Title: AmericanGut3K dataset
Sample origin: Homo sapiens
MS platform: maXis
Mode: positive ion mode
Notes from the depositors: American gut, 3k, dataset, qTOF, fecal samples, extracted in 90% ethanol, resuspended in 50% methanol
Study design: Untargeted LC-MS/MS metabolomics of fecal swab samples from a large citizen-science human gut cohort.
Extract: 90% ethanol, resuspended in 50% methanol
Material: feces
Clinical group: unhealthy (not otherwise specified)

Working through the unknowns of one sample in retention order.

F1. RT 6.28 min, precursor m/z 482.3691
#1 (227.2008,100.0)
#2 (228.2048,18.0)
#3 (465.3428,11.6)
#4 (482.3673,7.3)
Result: Mass differences fit NH3 to 465.3428. [M+NH4]+ of C24H48O8; probably CCCCCCCCCCCC(=O)OCCOCCOCCOCCOCCOCCO or a near isomer. Estimated probability 0.77.
Structure candidates for C24H48O8 [M+NH4]+, most likely first: 0.77 CCCCCCCCCCCC(=O)OCCOCCOCCOCCOCCOCCO | 0.23 none of these

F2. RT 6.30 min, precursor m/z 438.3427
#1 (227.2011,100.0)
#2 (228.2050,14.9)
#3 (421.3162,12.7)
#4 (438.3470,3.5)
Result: Mass differences fit NH3 to 421.3162. [M+NH4]+ of C22H44O7; probably CCCCCCCCCCCC(=O)OCCOCCOCCOCCOCCO or a near isomer. Class: Fatty Acyls. Estimated probability 0.75.
Structure candidates for C22H44O7 [M+NH4]+, most likely first: 0.75 CCCCCCCCCCCC(=O)OCCOCCOCCOCCOCCO | 0.25 none of these

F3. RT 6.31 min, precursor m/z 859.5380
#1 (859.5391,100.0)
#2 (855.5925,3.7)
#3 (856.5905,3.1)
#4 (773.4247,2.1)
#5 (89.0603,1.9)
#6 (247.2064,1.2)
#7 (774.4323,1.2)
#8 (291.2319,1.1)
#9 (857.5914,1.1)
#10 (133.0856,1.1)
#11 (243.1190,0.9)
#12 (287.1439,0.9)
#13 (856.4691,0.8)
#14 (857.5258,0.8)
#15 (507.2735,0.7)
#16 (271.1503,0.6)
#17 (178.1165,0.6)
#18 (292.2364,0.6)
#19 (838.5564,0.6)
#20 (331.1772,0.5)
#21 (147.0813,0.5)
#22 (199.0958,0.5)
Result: Tentative composition C43H80NaO15+. Estimated probability 0.75.

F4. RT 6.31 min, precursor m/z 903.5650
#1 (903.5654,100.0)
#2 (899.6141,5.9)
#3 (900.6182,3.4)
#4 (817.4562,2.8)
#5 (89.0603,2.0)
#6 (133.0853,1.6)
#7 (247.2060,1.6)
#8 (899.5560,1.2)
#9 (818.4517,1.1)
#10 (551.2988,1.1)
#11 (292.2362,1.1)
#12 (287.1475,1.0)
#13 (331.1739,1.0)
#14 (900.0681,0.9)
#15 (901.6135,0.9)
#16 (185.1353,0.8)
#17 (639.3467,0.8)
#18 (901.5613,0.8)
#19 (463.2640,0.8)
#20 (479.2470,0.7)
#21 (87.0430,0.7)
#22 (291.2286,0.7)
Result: Tentative composition C45H84NaO16+. Another ion of the same compound would help confirm this.

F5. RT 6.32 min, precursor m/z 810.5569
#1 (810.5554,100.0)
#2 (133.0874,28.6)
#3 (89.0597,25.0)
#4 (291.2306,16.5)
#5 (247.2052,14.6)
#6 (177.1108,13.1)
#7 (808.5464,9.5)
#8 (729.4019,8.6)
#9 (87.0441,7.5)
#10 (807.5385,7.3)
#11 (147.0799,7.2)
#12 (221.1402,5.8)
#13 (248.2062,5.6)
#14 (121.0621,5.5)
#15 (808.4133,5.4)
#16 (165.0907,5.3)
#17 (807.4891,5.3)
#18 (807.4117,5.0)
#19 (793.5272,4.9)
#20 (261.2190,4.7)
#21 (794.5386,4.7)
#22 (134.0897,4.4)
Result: Mass differences fit NH3 to 793.5272. Tentative composition C41H80NO14+. This scan alone may not settle the call. Estimated probability 0.74.

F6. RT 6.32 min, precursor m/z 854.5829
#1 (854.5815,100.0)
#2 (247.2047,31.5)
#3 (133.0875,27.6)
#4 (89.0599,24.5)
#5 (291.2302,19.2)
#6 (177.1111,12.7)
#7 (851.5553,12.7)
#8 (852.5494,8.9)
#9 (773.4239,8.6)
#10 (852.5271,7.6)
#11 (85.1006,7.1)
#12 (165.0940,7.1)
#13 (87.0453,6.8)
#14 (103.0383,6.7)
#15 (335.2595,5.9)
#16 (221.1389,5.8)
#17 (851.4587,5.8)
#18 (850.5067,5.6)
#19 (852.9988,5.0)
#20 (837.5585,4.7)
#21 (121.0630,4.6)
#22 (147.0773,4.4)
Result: Mass differences fit NH3 to 837.5585. Tentative composition C43H84NO15+. Estimated probability 0.79.

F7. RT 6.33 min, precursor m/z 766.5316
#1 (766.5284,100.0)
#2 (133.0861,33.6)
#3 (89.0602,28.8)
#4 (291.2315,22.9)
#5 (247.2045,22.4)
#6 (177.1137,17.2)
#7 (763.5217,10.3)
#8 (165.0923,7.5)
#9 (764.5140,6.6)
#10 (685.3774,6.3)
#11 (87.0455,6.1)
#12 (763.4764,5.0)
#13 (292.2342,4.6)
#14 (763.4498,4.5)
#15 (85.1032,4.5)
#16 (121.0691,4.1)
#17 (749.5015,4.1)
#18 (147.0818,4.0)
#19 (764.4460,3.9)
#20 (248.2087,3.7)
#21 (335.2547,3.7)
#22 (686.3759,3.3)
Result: Mass differences fit NH3 to 749.5015. Tentative composition C39H76NO13+. Estimated probability 0.59.

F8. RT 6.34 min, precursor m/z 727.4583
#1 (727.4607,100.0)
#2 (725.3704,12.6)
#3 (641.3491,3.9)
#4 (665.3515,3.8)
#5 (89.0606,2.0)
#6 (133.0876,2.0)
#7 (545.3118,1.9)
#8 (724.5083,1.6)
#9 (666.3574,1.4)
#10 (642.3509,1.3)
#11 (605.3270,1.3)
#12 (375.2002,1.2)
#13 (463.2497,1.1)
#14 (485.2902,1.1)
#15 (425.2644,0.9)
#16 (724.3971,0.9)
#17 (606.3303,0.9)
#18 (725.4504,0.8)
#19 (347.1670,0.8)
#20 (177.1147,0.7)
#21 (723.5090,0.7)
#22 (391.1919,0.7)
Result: Composition C37H68NaO12+; not identified further. Another ion of the same compound would help confirm this.
